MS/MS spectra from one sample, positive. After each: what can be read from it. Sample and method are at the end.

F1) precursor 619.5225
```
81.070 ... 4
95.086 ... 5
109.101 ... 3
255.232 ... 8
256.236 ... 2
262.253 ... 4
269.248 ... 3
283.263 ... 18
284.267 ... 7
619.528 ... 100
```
By mass alone: 109.101 C8H13+, 95.086 C7H11+, 81.070 C6H9+. No formula scored well. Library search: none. RT = 8.9 min

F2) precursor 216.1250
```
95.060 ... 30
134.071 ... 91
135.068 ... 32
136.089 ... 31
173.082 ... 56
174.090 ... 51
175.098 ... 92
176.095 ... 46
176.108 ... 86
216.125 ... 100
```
Tentative composition C11H14N5+. The call may need more than this one scan. Estimated probability 0.72. RT = 8.9 min.
Peaks: 95.060 C5H7N2+ (loss of C6H7N3); 134.071 C7H8N3+ (loss of C4H6N2); 173.082 C9H9N4+ (loss of C2H5N); 174.090 C9H10N4+•; 175.098 C9H11N4+ (loss of C2H3N); 216.125 C11H14N5+ (precursor)

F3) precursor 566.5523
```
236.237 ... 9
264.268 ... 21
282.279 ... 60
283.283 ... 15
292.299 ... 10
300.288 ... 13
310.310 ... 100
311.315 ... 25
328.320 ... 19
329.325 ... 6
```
Tentative composition C36H72NO3+. This scan alone may not settle the call. Estimated probability 0.75. RT = 9.0 min.
Peaks: 236.237 C16H30N+; 264.268 C18H34N+; 282.279 C18H36NO+; 292.299 C20H38N+; 310.310 C20H40NO+; 328.320 C20H42NO2+

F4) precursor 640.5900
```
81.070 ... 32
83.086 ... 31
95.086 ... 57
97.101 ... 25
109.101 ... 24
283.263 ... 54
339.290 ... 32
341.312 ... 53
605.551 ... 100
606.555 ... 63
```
Tentative composition C39H78NO5+. Likely class: Glycerolipids. Estimated probability 0.80. RT = 9.0 min.
Peaks: 81.070 C6H9+; 83.086 C6H11+; 95.086 C7H11+; 97.101 C7H13+; 109.101 C8H13+; 283.263 C18H35O2+; 339.290 C21H39O3+; 605.551 C39H73O4+ (loss of H2O + NH3)

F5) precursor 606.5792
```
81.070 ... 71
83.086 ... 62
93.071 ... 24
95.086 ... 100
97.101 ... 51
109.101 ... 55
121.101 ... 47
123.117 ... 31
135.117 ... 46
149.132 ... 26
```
By mass alone: 109.101 C8H13+, 97.101 C7H13+, 95.086 C7H11+, 83.086 C6H11+, 81.070 C6H9+. No formula scored well. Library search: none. RT = 9.1 min

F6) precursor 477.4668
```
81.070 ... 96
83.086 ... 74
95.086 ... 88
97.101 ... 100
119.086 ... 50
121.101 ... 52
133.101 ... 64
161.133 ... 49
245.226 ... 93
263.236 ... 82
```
Ion C32H61O2+, likely [M+H]+ of C32H60O2; structure open. Likely class: Fatty Acyls. Estimated probability 0.90. RT = 9.2 min.
Peaks: 81.070 C6H9+; 83.086 C6H11+; 95.086 C7H11+; 97.101 C7H13+; 119.086 C9H11+; 133.101 C10H13+; 161.133 C12H17+; 245.226 C18H29+; 263.236 C18H31O+
Ranked candidates for C32H60O2 [M+H]+: tetradecyl (8Z,11Z)-octadeca-8,11-dienoate, CCCCCCC=CCC=CCCCCCCC(=O)OCCCCCCCCCCCCCC, p=28%; 11-methyltridecyl (9Z,12Z)-octadeca-9,12-dienoate, CCCCCC=CCC=CCCCCCCCC(=O)OCCCCCCCCCCC(C)CC, p=9%; 12-methyltridecyl (9Z,12Z)-octadeca-9,12-dienoate, CCCCCC=CCC=CCCCCCCCC(=O)OCCCCCCCCCCCC(C)C, p=4%; none of these, p=59%

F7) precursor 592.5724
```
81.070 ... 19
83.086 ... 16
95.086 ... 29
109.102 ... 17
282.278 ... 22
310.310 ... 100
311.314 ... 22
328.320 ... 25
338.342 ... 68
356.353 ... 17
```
By mass alone: 109.102 C8H13+, 95.086 C7H11+, 83.086 C6H11+, 81.070 C6H9+. No formula scored well. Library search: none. RT = 9.2 min

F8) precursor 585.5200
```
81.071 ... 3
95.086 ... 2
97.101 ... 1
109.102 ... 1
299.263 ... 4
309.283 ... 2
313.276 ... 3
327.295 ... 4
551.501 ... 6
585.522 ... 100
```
By mass alone: 109.102 C8H13+, 97.101 C7H13+, 95.086 C7H11+, 81.071 C6H9+. No formula scored well. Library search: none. RT = 9.2 min

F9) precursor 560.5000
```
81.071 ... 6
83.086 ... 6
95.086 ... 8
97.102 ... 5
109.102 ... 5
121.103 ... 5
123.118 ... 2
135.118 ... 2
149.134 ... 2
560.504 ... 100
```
The ion is C34H67NNaO3+. This ion alone may not settle the call. RT = 9.3 min

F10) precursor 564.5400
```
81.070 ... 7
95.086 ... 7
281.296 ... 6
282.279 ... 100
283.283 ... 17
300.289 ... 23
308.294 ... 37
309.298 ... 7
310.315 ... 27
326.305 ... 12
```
By mass alone: 95.086 C7H11+, 81.070 C6H9+. No formula scored well. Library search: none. RT = 9.3 min

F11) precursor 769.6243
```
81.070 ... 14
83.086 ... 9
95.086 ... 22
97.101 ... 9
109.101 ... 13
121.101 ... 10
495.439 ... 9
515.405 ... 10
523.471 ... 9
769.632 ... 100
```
By mass alone: 109.101 C8H13+, 97.101 C7H13+, 95.086 C7H11+, 83.086 C6H11+, 81.070 C6H9+. No formula scored well. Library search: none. RT = 9.3 min

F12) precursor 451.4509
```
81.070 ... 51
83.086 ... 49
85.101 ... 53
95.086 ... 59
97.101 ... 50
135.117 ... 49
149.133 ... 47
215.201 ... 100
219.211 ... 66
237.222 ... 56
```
Tentative composition C30H59O2+. Estimated probability 0.62. RT = 9.5 min.
Peaks: 81.070 C6H9+; 83.086 C6H11+; 85.101 C6H13+; 95.086 C7H11+; 97.101 C7H13+; 215.201 C13H27O2+; 219.211 C16H27+; 237.222 C16H29O+

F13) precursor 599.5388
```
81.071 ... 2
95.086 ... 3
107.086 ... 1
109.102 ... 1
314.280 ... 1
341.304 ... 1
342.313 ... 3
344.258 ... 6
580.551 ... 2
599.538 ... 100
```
By mass alone: 81.071 C6H9+. No formula scored well. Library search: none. RT = 9.5 min

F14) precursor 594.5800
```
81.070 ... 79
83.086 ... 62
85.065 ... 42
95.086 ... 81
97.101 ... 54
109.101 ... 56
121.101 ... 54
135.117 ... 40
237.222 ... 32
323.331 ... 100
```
Tentative composition C38H76NO3+. This scan alone may not settle the call. Estimated probability 0.71. RT = 9.7 min.
Peaks: 81.070 C6H9+; 83.086 C6H11+; 85.065 C5H9O+; 95.086 C7H11+; 97.101 C7H13+; 109.101 C8H13+; 237.222 C16H29O+; 323.331 C22H43O+

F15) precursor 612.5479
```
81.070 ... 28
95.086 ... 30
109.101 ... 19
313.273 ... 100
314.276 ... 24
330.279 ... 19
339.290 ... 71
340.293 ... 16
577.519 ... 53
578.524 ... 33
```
By mass alone: 109.101 C8H13+, 95.086 C7H11+, 81.070 C6H9+. No formula scored well. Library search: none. RT = 9.7 min

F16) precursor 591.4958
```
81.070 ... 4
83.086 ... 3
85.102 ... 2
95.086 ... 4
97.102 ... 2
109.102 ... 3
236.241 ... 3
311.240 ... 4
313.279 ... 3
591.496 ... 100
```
Tentative composition C35H68NaO5+. RT = 9.7 min

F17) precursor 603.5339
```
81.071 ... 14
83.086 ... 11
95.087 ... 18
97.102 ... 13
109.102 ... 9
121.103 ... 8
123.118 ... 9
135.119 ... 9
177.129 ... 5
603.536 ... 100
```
No formula scored well. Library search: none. RT = 9.8 min

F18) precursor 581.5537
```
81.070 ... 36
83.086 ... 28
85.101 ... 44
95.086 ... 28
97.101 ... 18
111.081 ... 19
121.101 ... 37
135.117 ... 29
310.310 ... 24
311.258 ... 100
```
By mass alone: 111.081 C7H11O+, 97.101 C7H13+, 95.086 C7H11+, 85.101 C6H13+, 83.086 C6H11+, 81.070 C6H9+. No formula scored well. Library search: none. RT = 9.8 min

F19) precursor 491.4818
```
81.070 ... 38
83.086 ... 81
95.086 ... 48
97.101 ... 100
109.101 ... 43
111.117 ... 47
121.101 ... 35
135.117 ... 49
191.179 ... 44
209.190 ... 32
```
Tentative formulas, best first: C33H63O2+ 0.78. If C33H63O2+: assigned ions: 209.190 C14H25O+, 191.179 C14H23+, 111.117 C8H15+, 109.101 C8H13+, 97.101 C7H13+, 95.086 C7H11+, 83.086 C6H11+, 81.070 C6H9+. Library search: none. RT = 9.8 min

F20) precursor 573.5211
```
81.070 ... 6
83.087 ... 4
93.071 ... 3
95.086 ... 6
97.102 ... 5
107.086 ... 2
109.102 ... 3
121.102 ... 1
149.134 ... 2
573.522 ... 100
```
By mass alone: 109.102 C8H13+, 95.086 C7H11+, 81.070 C6H9+. No formula scored well. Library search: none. RT = 9.8 min

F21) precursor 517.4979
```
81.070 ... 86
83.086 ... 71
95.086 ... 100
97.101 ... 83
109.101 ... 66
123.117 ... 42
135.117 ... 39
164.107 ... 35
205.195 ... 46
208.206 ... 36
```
Tentative formulas, best first: C35H65O2+ 0.73. If C35H65O2+: fragments: 205.195 C15H25+, 109.101 C8H13+, 97.101 C7H13+, 95.086 C7H11+, 83.086 C6H11+, 81.070 C6H9+. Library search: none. RT = 10.0 min

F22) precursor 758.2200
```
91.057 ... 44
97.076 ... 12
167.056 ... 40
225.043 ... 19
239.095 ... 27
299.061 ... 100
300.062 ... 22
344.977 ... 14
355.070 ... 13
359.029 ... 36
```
Likely siloxane background ion. Estimated probability 0.95. RT = 10.0 min

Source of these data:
MS platform: Q Exactive
Preparation in this study: Hair follicle extracts analysed by LC-MS/MS on a Q Exactive (untargeted); targeted detection on a triple quadrupole.
Run type: standard
Study: hair follicles propimycin detection
